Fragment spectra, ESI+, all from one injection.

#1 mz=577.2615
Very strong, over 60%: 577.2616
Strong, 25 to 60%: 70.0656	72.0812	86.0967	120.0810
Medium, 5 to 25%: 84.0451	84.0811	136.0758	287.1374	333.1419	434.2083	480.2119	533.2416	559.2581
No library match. No formula scored well. Small ions: 136.0758 C8H10NO+, 120.0810 C8H10N+, 86.0967 C5H12N+, 84.0811 C5H10N+, 84.0451 C4H6NO+, 72.0812 C4H10N+, 70.0656 C4H8N+. tR 4.3 min.

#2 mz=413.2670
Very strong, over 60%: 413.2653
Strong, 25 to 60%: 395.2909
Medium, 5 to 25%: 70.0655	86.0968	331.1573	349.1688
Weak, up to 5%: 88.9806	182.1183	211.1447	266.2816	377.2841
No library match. No formula scored well. Small ions: 86.0968 C5H12N+, 70.0655 C4H8N+. tR 4.3 min.

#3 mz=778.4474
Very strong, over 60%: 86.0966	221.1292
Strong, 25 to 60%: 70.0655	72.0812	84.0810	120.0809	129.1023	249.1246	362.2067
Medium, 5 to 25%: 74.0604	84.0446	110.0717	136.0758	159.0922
Ion formula probably C36H60N9O10+. tR 4.3 min.
Fragment ions: 70.0655: C4H8N+; 72.0812: C4H10N+; 74.0604: C3H8NO+; 84.0446: C4H6NO+; 84.0810: C5H10N+; 86.0966: C5H12N+; 110.0717: C5H8N3+; 120.0809: C8H10N+; 136.0758: C8H10NO+; 159.0922: C10H11N2+; 221.1292: C12H17N2O2+; 249.1246: C13H17N2O3+

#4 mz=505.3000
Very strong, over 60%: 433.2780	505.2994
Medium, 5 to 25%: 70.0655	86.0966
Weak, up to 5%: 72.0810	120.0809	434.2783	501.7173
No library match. No formula scored well. Small ions: 86.0966 C5H12N+, 70.0655 C4H8N+. tR 4.3 min.

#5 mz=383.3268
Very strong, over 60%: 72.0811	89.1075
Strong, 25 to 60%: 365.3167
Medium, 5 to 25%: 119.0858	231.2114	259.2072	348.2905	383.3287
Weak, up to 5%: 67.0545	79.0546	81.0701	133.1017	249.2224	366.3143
A weak lead: FA 18:2;O2 amide of putrescine, C22H42N2O3, [M+H]+. tR 4.3 min.
Fragment ions: 72.0811: C4H10N+; 81.0701: C6H9+; 89.1075: C4H13N2+; 119.0858: C9H11+; 133.1017: C10H13+; 249.2224: C17H29O+ loss of C5H14N2O2; 348.2905: C22H38NO2+ loss of H2O + NH3; 365.3167: C22H41N2O2+ loss of H2O; 383.3287: precursor

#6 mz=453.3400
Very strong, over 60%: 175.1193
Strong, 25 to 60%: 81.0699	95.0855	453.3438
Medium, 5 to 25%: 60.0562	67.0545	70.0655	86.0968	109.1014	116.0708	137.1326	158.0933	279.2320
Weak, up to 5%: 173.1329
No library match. No formula scored well. Small ions: 137.1326 C10H17+, 116.0708 C5H10NO2+, 109.1014 C8H13+, 95.0855 C7H11+, 86.0968 C5H12N+, 81.0699 C6H9+, 70.0655 C4H8N+, 67.0545 C5H7+. tR 4.4 min.

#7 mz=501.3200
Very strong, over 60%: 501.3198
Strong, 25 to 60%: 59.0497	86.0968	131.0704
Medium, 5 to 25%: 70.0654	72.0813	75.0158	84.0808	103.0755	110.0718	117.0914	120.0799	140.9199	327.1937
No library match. No formula scored well. Small ions: 131.0704 C6H11O3+, 117.0914 C6H13O2+, 103.0755 C5H11O2+, 86.0968 C5H12N+, 84.0808 C5H10N+, 72.0813 C4H10N+, 70.0654 C4H8N+, 59.0497 C3H7O+. tR 4.4 min.

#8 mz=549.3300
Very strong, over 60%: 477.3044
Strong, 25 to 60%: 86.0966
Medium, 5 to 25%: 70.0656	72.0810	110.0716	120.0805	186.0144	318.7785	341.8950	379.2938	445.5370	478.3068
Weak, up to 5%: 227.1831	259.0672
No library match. No formula scored well. Small ions: 120.0805 C8H10N+, 110.0716 C5H8N3+, 86.0966 C5H12N+, 72.0810 C4H10N+, 70.0656 C4H8N+. tR 4.4 min.

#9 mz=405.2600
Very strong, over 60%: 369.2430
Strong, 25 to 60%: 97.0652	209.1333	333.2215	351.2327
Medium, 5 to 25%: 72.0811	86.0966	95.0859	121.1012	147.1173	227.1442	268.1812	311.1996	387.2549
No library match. No formula scored well. Small ions: 147.1173 C11H15+, 121.1012 C9H13+, 97.0652 C6H9O+, 95.0859 C7H11+, 86.0966 C5H12N+, 72.0811 C4H10N+. tR 4.4 min.

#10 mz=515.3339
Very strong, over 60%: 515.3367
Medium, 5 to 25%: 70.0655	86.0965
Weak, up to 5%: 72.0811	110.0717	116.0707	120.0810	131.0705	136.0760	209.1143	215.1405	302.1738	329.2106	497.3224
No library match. No formula scored well. Small ions: 136.0760 C8H10NO+, 131.0705 C6H11O3+, 120.0810 C8H10N+, 116.0707 C5H10NO2+, 86.0965 C5H12N+, 72.0811 C4H10N+, 70.0655 C4H8N+. tR 4.4 min.

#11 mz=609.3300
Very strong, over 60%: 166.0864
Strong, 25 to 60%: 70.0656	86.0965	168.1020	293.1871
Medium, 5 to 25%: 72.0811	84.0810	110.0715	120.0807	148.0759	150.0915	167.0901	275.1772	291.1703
Ion C33H45N4O7+, likely [M+H]+ of C33H44N4O7; structure open. Likely class: Tetrapyrroles and derivatives. tR 4.4 min.
Fragment ions: 70.0656: C4H8N+; 72.0811: C4H10N+; 84.0810: C5H10N+; 86.0965: C5H12N+; 110.0715: C5H8N3+; 120.0807: C8H10N+; 148.0759: C9H10NO+; 150.0915: C9H12NO+; 166.0864: C9H12NO2+; 168.1020: C9H14NO2+; 291.1703: C16H23N2O3+; 293.1871: C16H25N2O3+
Possible structures for C33H44N4O7 [M+H]+ (probability): 10% CCC1=C(C)C(Cc2[nH]c(Cc3[nH]c(CC4NC(=O)C(C)=C4CCO)c(C)c3CCC(=O)O)c(CCC(=O)O)c2C)NC1=O; 90% other

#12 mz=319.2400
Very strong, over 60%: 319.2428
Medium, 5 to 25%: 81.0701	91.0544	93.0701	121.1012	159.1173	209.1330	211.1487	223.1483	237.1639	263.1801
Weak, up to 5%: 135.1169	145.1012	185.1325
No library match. No formula scored well. Small ions: 159.1173 C12H15+, 145.1012 C11H13+, 135.1169 C10H15+, 121.1012 C9H13+, 93.0701 C7H9+, 91.0544 C7H7+, 81.0701 C6H9+. tR 4.4 min.

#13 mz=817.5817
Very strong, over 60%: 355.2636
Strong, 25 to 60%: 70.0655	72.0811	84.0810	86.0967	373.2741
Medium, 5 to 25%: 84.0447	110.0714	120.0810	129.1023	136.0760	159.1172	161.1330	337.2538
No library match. No formula scored well. Small ions: 161.1330 C12H17+, 159.1172 C12H15+, 136.0760 C8H10NO+, 120.0810 C8H10N+, 110.0714 C5H8N3+, 86.0967 C5H12N+, 84.0810 C5H10N+, 84.0447 C4H6NO+, 72.0811 C4H10N+, 70.0655 C4H8N+. tR 4.5 min.

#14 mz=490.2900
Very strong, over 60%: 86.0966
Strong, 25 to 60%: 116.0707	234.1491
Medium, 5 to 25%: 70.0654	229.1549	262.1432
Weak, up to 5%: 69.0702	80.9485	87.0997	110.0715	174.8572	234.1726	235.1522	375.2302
Ion formula probably C26H40N3O6+. Likely class: Carboxylic acids and derivatives. tR 4.5 min.
Fragment ions: 69.0702: C5H9+; 70.0654: C4H8N+; 86.0966: C5H12N+; 116.0707: C5H10NO2+; 229.1549: C11H21N2O3+; 234.1491: C14H20NO2+; 262.1432: C15H20NO3+

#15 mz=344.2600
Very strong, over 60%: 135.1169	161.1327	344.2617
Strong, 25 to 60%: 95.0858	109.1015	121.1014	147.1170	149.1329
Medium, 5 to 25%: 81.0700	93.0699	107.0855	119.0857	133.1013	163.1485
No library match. No formula scored well. Small ions: 163.1485 C12H19+, 161.1327 C12H17+, 149.1329 C11H17+, 147.1170 C11H15+, 135.1169 C10H15+, 133.1013 C10H13+, 121.1014 C9H13+, 119.0857 C9H11+, 109.1015 C8H13+, 107.0855 C8H11+, 95.0858 C7H11+, 93.0699 C7H9+, 81.0700 C6H9+. tR 4.5 min.

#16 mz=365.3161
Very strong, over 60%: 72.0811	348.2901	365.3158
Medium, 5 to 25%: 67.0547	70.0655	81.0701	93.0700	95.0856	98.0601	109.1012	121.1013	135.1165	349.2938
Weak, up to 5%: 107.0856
A weak lead: FA 18:3;O amide of putrescine, C22H40N2O2, [M+H]+. tR 4.5 min.
Fragment ions: 67.0547: C5H7+; 70.0655: C4H8N+; 72.0811: C4H10N+; 81.0701: C6H9+; 93.0700: C7H9+; 95.0856: C7H11+; 98.0601: C5H8NO+; 107.0856: C8H11+; 109.1012: C8H13+; 121.1013: C9H13+; 135.1165: C10H15+; 348.2901: C22H38NO2+ loss of NH3; 365.3158: precursor

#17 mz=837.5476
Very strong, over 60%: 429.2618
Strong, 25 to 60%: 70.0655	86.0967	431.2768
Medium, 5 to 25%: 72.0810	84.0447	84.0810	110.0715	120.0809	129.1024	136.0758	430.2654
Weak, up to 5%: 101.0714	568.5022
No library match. No formula scored well. Small ions: 136.0758 C8H10NO+, 120.0809 C8H10N+, 110.0715 C5H8N3+, 86.0967 C5H12N+, 84.0810 C5H10N+, 84.0447 C4H6NO+, 72.0810 C4H10N+, 70.0655 C4H8N+. tR 4.6 min.

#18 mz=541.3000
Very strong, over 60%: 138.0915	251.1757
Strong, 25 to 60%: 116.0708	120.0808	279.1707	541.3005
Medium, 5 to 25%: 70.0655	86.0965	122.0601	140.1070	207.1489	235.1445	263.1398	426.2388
Ion C29H41N4O6+, likely [M+H]+ of C29H40N4O6; structure open. tR 4.6 min.
Fragment ions: 70.0655: C4H8N+; 86.0965: C5H12N+; 116.0708: C5H10NO2+; 120.0808: C8H10N+; 122.0601: C7H8NO+; 138.0915: C8H12NO+; 140.1070: C8H14NO+; 207.1489: C12H19N2O+; 235.1445: C13H19N2O2+; 251.1757: C14H23N2O2+; 263.1398: C14H19N2O3+; 279.1707: C15H23N2O3+; 426.2388: C24H32N3O4+ loss of C5H9NO2; 541.3005: precursor

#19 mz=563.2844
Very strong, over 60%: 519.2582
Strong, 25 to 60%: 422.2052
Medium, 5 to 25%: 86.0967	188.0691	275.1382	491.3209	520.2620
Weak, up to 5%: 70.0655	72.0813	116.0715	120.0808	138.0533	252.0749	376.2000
Ion formula probably C29H40N4NaO6+. Another ion of the same compound would help confirm this. tR 4.6 min.
Fragment ions: 86.0967: C5H12N+; 188.0691: C9H11NNaO2+; 422.2052: C22H29N3NaO4+ loss of C7H11NO2; 519.2582: C27H36N4NaO5+ loss of C2H4O

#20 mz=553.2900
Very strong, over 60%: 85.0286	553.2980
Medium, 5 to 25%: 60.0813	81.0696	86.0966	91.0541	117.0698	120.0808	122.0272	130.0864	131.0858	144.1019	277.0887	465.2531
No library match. Ranked ion formulas (unconfirmed): C31H41N2O7+ 0.41. Small ions: 131.0858 C10H11+, 130.0864 C6H12NO2+, 120.0808 C8H10N+, 117.0698 C9H9+, 91.0541 C7H7+, 86.0966 C5H12N+, 85.0286 C4H5O2+, 81.0696 C6H9+, 60.0813 C3H10N+. tR 4.6 min.

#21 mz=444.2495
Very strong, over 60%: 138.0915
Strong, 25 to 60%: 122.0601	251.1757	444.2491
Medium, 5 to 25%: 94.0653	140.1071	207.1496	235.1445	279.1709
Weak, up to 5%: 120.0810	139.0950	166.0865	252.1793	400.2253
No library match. Ranked ion formulas (unconfirmed): C24H34N3O5+ 0.81. Top candidate: [M+H]+ of C24H33N3O5. Assuming C24H34N3O5+: main product ions: 279.1709 C15H23N2O3+, 251.1757 C14H23N2O2+, 235.1445 C13H19N2O2+, 207.1496 C12H19N2O+, 140.1071 C8H14NO+, 138.0915 C8H12NO+, 122.0601 C7H8NO+, 120.0810 C8H10N+, 94.0653 C6H8N+. tR 4.6 min.

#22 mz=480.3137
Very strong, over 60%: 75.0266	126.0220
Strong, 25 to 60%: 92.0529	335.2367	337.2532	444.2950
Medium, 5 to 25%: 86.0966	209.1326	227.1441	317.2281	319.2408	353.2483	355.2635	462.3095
Ion C27H46NO4S+, likely [M+H]+ of C27H45NO4S; structure open. Likely class: Steroids and steroid derivatives. tR 4.7 min.
Fragment ions: 75.0266: C3H7S+; 86.0966: C5H12N+; 92.0529: C3H10NS+; 126.0220: C2H8NO3S+; 209.1326: C16H17+; 227.1441: C16H19O+; 317.2281: C24H29+ loss of C3H17NO4S; 335.2367: C24H31O+ loss of C3H15NO3S; 337.2532: C24H33O+ loss of C3H13NO3S; 353.2483: C24H33O2+ loss of C3H13NO2S; 355.2635: C24H35O2+ loss of C3H11NO2S; 444.2950: C27H42NO2S+ loss of 2 H2O
Possible structures for C27H45NO4S [M+H]+ (probability): 22% CSCCNC(=O)CCC(C)C1CCC2C3C(O)CC4CC(O)CCC4(C)C3CC(=O)C12C (in silico); 78% other

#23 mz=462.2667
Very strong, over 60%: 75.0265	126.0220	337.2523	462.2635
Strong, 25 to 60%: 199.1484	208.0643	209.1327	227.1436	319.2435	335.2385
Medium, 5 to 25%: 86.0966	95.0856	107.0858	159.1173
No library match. Ranked ion formulas (unconfirmed): C26H40NO4S+ 0.82. Assuming C26H40NO4S+: fragment formulas: 337.2523 C24H33O+, 335.2385 C24H31O+, 319.2435 C24H31+, 227.1436 C16H19O+, 209.1327 C16H17+, 208.0643 C7H14NO4S+, 199.1484 C15H19+, 159.1173 C12H15+, 126.0220 C2H8NO3S+, 107.0858 C8H11+, 95.0856 C7H11+, 86.0966 C5H12N+, 75.0265 C3H7S+. tR 4.7 min.

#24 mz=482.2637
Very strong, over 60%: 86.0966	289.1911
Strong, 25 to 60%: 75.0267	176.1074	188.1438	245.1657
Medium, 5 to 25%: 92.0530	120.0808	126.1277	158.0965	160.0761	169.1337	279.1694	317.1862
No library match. No formula scored well. Small ions: 169.1337 C9H17N2O+, 158.0965 C11H12N+, 126.1277 C8H16N+, 120.0808 C8H10N+, 86.0966 C5H12N+. tR 4.8 min.

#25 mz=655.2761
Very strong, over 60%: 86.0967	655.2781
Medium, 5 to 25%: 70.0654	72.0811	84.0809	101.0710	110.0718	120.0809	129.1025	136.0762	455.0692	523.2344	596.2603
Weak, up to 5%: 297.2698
Ion formula probably C36H39N4O8+. A better scan would help confirm this. tR 4.8 min.
Fragment ions: 70.0654: C4H8N+; 72.0811: C4H10N+; 84.0809: C5H10N+; 86.0967: C5H12N+; 101.0710: C4H9N2O+; 110.0718: C5H8N3+; 120.0809: C8H10N+; 136.0762: C8H10NO+; 523.2344: C31H31N4O4+ loss of C5H8O4; 655.2781: precursor

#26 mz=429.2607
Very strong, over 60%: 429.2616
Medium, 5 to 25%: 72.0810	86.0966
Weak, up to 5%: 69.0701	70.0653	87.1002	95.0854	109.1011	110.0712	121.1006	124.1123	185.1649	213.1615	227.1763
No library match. Ranked ion formulas (unconfirmed): C22H33N6O3+ 0.25; C22H41N2O2S2+ 0.11. Small ions: 124.1123 C8H14N+, 121.1006 C9H13+, 110.0712 C5H8N3+, 109.1011 C8H13+, 95.0854 C7H11+, 86.0966 C5H12N+, 72.0810 C4H10N+, 70.0653 C4H8N+, 69.0701 C5H9+. tR 4.8 min.

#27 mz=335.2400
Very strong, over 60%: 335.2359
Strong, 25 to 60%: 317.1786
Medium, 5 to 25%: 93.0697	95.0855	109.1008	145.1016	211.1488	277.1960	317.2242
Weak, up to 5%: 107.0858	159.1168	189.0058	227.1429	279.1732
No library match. No formula scored well. Small ions: 159.1168 C12H15+, 145.1016 C11H13+, 109.1008 C8H13+, 107.0858 C8H11+, 95.0855 C7H11+, 93.0697 C7H9+. tR 4.8 min.

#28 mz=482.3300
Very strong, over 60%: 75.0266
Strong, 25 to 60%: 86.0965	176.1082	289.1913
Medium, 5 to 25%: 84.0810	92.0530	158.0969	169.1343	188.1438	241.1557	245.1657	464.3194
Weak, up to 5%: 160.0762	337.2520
[M+H]+ of C27H47NO4S; best candidate, uncertain: CSCCNC(=O)CCC(C)C1CCC2C3C(O)C(O)C4CC(O)CCC4(C)C3CCC12C. Likely class: Steroids and steroid derivatives. tR 4.8 min.
Fragment ions: 75.0266: C3H7S+; 84.0810: C5H10N+; 86.0965: C5H12N+; 92.0530: C3H10NS+; 158.0969: C11H12N+; 160.0762: C10H10NO+; 176.1082: C11H14NO+; 188.1438: C13H18N+; 337.2520: C24H33O+ loss of C3H15NO3S; 464.3194: C27H46NO3S+ loss of H2O
Possible structures for C27H47NO4S [M+H]+ (probability): 66% CSCCNC(=O)CCC(C)C1CCC2C3C(O)C(O)C4CC(O)CCC4(C)C3CCC12C; 6% CSCCNC(=O)CCC(C)C1CCC2C3C(O)CC4CC(O)CCC4(C)C3CC(O)C12C; 28% other

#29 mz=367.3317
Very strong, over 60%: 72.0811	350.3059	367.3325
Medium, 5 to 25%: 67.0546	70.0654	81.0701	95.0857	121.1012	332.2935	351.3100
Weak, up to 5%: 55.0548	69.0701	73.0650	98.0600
A weak lead: FA 18:2;O amide of putrescine, C22H42N2O2, [M+H]+. tR 4.8 min.
Fragment ions: 55.0548: C4H7+; 67.0546: C5H7+; 70.0654: C4H8N+; 72.0811: C4H10N+; 81.0701: C6H9+; 95.0857: C7H11+; 98.0600: C5H8NO+; 121.1012: C9H13+; 350.3059: C22H40NO2+ loss of NH3; 367.3325: precursor

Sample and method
Species: Mus musculus
Mass spectrometer: Q Exactive
Study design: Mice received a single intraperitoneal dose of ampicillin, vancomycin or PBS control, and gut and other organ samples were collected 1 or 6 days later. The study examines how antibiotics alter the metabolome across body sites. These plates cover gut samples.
Sample metadata: extract: methanol-water (1:1); method: reverse phase C18, positive ESI, Q Exactive; material: caecum
Project: ABX 3D Mouse Plates 1-16
